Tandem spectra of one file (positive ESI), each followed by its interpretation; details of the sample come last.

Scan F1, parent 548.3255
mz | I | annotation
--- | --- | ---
416.3255 | 17.5 | 
415.3210 | 39.1 | 
398.3133 | 31.0 | 
397.3107 | 100.0 | 
279.2322 | 16.7 | C18H31O2+
213.1642 | 16.4 | C16H21+
159.1172 | 30.6 | C12H15+
147.1168 | 16.9 | C11H15+
145.1013 | 18.3 | C11H13+
133.1014 | 13.3 | C10H13+
123.1169 | 18.1 | C9H15+
121.1014 | 22.4 | C9H13+
109.1013 | 21.1 | C8H13+
107.0855 | 13.8 | C8H11+
95.0856 | 56.3 | C7H11+
81.0701 | 56.4 | C6H9+
69.0703 | 14.6 | C5H9+
67.0547 | 17.1 | C5H7+
What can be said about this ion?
Likely formula C27H46O8S ([M+NH4]+, ion C27H50NO8S+). RT = 253 s

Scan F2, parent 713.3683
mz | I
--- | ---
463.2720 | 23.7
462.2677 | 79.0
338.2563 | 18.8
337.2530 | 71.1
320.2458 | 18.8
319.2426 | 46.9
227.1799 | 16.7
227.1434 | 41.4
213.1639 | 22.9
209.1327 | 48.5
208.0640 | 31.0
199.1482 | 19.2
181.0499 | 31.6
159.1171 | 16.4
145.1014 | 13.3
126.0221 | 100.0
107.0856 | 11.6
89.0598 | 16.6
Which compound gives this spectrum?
Fragments with one fitting formula: 159.1171 C12H15+, 145.1014 C11H13+, 107.0856 C8H11+, 89.0598 C4H9O2+. Formula: undetermined. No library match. RT = 254 s

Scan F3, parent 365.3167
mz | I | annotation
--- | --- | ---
365.3167 | 100.0 | precursor
349.3217 | 16.4 | 
349.2934 | 9.8 | 
348.2902 | 46.9 | C22H38NO2+
332.2952 | 8.7 | 
133.1014 | 4.5 | C10H13+
121.1013 | 6.1 | C9H13+
119.0858 | 5.1 | C9H11+
109.1013 | 7.4 | C8H13+
95.0856 | 13.5 | C7H11+
93.0700 | 7.0 | C7H9+
89.1075 | 8.6 | C4H13N2+
85.0286 | 26.7 | C4H5O2+
81.0701 | 11.7 | C6H9+
72.0812 | 86.5 | C4H10N+
69.0703 | 4.7 | C5H9+
67.0547 | 7.8 | C5H7+
60.0813 | 4.6 | C3H10N+
Which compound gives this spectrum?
Tentatively the lipid FA 18:3;O amide of putrescine (C22H40N2O2, [M+H]+). RT = 254 s

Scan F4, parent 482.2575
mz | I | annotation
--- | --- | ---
428.2985 | 4.9 | 
332.1898 | 6.0 | C16H30NO4S+
205.1225 | 12.3 | C13H17O2+
192.1101 | 4.8 | 
191.1068 | 40.5 | C12H15O2+
177.0912 | 8.2 | C11H13O2+
152.0788 | 10.7 | 
151.0756 | 100.0 | C9H11O2+
145.1014 | 3.9 | 
126.0221 | 32.8 | C2H8NO3S+
123.1169 | 4.2 | C9H15+
121.1014 | 6.0 | C9H13+
109.1013 | 6.3 | C8H13+
105.0700 | 4.1 | C8H9+
95.0856 | 8.6 | C7H11+
85.0287 | 6.2 | C4H5O2+
81.0702 | 9.5 | C6H9+
75.0266 | 17.5 | C3H7S+
What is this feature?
Likely formula C25H39NO6S ([M+H]+, ion C25H40NO6S+). RT = 254 s.
Structure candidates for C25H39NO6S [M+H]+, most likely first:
  CC(=CCCC1(C)CCc2cc(O)c(C)c(C)c2O1)CCCC(C)C(=O)NCCS(=O)(=O)O (in silico): 0.15
  not listed: 0.85

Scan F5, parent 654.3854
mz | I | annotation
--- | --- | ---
385.2739 | 7.1 | C25H37O3+
247.0968 | 8.4 | C14H15O4+
217.0862 | 11.6 | C13H13O3+
205.1226 | 29.5 | C13H17O2+
191.1068 | 61.6 | C12H15O2+
177.0910 | 9.5 | C11H13O2+
175.0755 | 15.2 | C11H11O2+
165.0914 | 7.3 | C10H13O2+
152.0789 | 10.1 | 
151.0756 | 100.0 | C9H11O2+
135.1171 | 7.1 | C10H15+
121.1014 | 6.8 | C9H13+
109.1014 | 10.0 | C8H13+
107.0857 | 7.5 | C8H11+
95.0857 | 9.7 | C7H11+
89.0599 | 6.9 | C4H9O2+
81.0701 | 6.8 | C6H9+
59.0497 | 6.9 | C3H7O+
What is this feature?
Best ion formula, uncertain: C34H56NO11+. This ion alone may not settle the call. RT = 255 s

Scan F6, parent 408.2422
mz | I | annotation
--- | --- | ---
277.2167 | 48.1 | C18H29O2+
189.1639 | 70.3 | C14H21+
147.1171 | 34.6 | C11H15+
144.1021 | 29.6 | 
133.1013 | 62.4 | C10H13+
121.1013 | 47.3 | C9H13+
119.0857 | 68.8 | C9H11+
109.1013 | 100.0 | C8H13+
107.0856 | 33.2 | C8H11+
105.0699 | 30.5 | C8H9+
95.0856 | 80.2 | C7H11+
93.0700 | 49.0 | C7H9+
91.0543 | 40.3 | C7H7+
85.0286 | 71.5 | C4H5O2+
81.0701 | 78.2 | C6H9+
79.0545 | 34.0 | C6H7+
67.0546 | 97.1 | C5H7+
60.0813 | 53.1 | 
What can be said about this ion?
Best ion formula, uncertain: C19H38NO6S+. A better scan would help confirm this. RT = 255 s

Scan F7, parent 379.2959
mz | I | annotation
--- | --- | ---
361.2853 | 44.8 | C22H37N2O2+
344.2589 | 16.8 | C22H34NO2+
343.2749 | 25.8 | C22H35N2O+
326.2482 | 27.2 | C22H32NO+
272.2011 | 16.1 | 
256.1780 | 18.4 | 
255.1746 | 100.0 | 
227.1797 | 24.5 | 
203.1796 | 17.7 | C15H23+
185.0963 | 41.8 | C13H13O+
171.0806 | 20.5 | C12H11O+
157.1014 | 16.7 | C12H13+
119.0857 | 24.8 | C9H11+
93.0700 | 17.4 | C7H9+
91.0543 | 19.1 | C7H7+
79.0545 | 16.5 | C6H7+
72.0811 | 62.9 | C4H10N+
70.0655 | 39.5 | C4H8N+
What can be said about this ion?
Likely formula C22H38N2O3 ([M+H]+, ion C22H39N2O3+). RT = 255 s

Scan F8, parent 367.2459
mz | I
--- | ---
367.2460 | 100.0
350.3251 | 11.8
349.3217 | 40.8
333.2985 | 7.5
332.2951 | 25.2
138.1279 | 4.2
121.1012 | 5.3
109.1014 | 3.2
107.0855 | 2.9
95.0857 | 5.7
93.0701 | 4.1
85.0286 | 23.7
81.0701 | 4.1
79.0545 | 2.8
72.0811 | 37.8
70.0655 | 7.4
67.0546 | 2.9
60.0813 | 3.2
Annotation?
Fragments with one fitting formula: 138.1279 C9H16N+, 121.1012 C9H13+, 109.1014 C8H13+, 107.0855 C8H11+, 95.0857 C7H11+, 93.0701 C7H9+, 85.0286 C4H5O2+, 81.0701 C6H9+, 79.0545 C6H7+, 72.0811 C4H10N+, 70.0655 C4H8N+, 67.0546 C5H7+, 60.0813 C3H10N+. Formula: undetermined. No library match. RT = 255 s

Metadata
Species: Mus musculus
Mass spectrometer: Q Exactive
Study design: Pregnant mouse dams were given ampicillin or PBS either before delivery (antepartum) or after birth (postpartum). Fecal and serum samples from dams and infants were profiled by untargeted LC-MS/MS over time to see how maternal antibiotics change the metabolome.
Material: feces
Method: C18 positive mode DDA Q Exactive
Data set: Maternal Infant Mouse Antibiotics
Tags: antibiotics, milk
